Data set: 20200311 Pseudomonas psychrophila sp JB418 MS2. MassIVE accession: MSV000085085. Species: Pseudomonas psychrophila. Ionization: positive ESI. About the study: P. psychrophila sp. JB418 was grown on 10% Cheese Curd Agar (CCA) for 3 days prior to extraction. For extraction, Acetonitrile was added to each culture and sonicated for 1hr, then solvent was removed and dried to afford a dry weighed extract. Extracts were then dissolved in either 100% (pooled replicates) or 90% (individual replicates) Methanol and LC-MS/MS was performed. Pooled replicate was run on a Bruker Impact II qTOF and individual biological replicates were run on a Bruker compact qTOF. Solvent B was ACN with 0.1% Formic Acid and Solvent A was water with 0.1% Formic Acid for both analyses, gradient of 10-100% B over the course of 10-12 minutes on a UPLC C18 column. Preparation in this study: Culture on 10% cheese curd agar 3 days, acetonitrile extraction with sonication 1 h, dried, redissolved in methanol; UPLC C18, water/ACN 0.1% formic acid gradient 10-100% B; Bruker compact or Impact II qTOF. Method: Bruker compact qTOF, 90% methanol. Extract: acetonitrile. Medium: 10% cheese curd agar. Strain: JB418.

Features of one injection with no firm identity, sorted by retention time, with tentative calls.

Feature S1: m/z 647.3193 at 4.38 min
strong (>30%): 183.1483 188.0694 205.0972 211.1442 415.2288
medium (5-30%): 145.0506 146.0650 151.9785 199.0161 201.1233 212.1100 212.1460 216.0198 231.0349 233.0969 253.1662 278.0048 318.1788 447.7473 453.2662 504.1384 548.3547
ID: C31H47N6O7S+; most likely C31H46N6O7S as [M+H]+. No structure assigned. A better scan would help confirm this. Confidence 0.92.
Peak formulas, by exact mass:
- 145.0506 C7H5N4+
- 151.9785 C4N4OS+•
- 183.1483 C10H19N2O+
- 199.0161 C7H7N2O3S+
- 201.1233 C9H17N2O3+
- 205.0972 C11H13N2O2+
- 211.1442 C11H19N2O2+
- 212.1100 C11H18NOS+
- 253.1662 C12H21N4O2+

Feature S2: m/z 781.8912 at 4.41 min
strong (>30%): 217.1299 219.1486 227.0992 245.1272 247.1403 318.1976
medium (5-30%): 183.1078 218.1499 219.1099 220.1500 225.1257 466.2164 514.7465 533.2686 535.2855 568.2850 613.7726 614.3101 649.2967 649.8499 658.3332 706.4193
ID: Precursor loses C5H8O4 to 649.8499.

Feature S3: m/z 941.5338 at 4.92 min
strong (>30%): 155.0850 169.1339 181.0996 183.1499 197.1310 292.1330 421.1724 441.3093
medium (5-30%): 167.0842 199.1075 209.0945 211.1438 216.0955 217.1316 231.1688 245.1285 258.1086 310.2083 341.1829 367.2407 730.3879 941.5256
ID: By mass alone: 169.1339 C9H17N2O+, 155.0850 C12H11+.

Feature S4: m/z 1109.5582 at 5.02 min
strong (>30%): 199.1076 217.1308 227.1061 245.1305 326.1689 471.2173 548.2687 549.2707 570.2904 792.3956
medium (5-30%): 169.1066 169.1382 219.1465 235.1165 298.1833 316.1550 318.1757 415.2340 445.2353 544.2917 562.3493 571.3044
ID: Tentative composition C57H77N10O13+. A better scan would help confirm this. Confidence 0.82.
Peak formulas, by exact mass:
- 199.1076 C9H15N2O3+
- 227.1061 C15H15O2+
- 298.1833 C8H24N7O5+
Possible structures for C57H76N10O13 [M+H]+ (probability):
- 10% CC(NC(=O)C(NC(=O)C(N)Cc1ccccc1)C(C)C)C(=O)N1CCCC1C(=O)NC(Cc1ccccc1)C(=O)N1CCCC1C(=O)NC(CCC(=O)O)C(=O)NC(C(=O)NC(Cc1ccccc1)C(=O)NCC(=O)O)C(C)C
- 90% other

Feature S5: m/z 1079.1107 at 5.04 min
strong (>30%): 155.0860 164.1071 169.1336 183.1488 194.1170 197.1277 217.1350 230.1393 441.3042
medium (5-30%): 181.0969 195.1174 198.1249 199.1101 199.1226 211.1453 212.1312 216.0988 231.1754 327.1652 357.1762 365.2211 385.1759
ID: By mass alone: 155.0860 C12H11+.

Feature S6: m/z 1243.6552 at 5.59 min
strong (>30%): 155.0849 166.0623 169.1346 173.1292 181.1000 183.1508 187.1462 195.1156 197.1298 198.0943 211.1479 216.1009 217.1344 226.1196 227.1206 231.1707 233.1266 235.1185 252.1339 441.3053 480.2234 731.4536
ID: By mass alone: 169.1346 C9H17N2O+, 155.0849 C12H11+.

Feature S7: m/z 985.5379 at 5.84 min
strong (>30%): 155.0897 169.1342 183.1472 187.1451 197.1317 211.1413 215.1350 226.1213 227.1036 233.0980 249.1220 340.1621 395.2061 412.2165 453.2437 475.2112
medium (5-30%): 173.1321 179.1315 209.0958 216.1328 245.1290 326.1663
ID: By mass alone: 173.1321 C13H17+, 169.1342 C9H17N2O+.

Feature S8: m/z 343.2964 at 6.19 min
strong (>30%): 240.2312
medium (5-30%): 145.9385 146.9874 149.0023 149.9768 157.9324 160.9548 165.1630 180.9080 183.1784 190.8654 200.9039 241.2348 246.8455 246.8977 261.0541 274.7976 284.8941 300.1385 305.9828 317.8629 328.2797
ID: Tentative composition C19H39N2O3+. Class: Carboxylic acids and derivatives. Confidence 0.90.
Peak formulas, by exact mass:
- 165.1630 C12H21+
- 240.2312 C15H30NO+

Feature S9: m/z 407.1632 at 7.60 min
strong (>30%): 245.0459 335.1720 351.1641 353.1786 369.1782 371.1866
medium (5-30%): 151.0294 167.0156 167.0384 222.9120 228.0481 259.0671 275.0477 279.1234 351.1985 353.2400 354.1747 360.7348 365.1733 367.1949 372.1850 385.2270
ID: Tentative composition C23H24ClN4O+. Some main peaks are unassigned, so the spectrum may be mixed.

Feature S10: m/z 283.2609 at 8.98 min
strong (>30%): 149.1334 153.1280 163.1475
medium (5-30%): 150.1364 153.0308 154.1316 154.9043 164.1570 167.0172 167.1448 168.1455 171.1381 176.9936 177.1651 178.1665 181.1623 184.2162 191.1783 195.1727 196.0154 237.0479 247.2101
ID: Not annotated.

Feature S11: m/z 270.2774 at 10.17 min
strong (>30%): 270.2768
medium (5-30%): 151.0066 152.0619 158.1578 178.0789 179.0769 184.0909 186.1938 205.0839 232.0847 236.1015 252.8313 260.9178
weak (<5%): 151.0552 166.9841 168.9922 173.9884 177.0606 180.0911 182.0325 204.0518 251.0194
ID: Tentative composition C17H36NO+. A better scan would help confirm this.

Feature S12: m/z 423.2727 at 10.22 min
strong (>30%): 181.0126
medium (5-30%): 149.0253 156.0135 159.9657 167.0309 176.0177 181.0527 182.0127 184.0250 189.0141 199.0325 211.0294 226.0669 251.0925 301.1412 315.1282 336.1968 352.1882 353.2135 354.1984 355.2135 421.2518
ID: Tentative composition C22H40NaO6+.

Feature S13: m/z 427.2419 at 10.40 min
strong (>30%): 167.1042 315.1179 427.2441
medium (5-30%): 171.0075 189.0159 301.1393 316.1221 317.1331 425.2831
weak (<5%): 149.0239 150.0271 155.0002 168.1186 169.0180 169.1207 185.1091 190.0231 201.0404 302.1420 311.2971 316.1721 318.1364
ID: C24H36NaO5+; most likely C24H36O5 as [M+Na]+. No structure assigned. Confidence 0.80.
Peak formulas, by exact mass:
- 167.1042 C8H16NaO2+
- 189.0159 C8H6NaO4+
- 301.1393 C16H22NaO4+
- 315.1179 C16H20NaO5+
- 427.2441 precursor

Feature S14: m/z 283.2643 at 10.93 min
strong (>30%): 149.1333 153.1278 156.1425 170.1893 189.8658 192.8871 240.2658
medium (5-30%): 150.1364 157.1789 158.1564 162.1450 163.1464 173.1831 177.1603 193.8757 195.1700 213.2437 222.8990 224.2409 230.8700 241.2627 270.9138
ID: Tentative composition C18H35O2+. Some main peaks are unassigned, so the spectrum may be mixed.

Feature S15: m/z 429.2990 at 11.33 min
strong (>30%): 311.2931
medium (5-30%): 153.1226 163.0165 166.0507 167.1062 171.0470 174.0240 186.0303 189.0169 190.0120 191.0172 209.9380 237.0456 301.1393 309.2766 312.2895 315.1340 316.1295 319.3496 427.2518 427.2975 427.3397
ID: Tentative composition C27H41O4+.
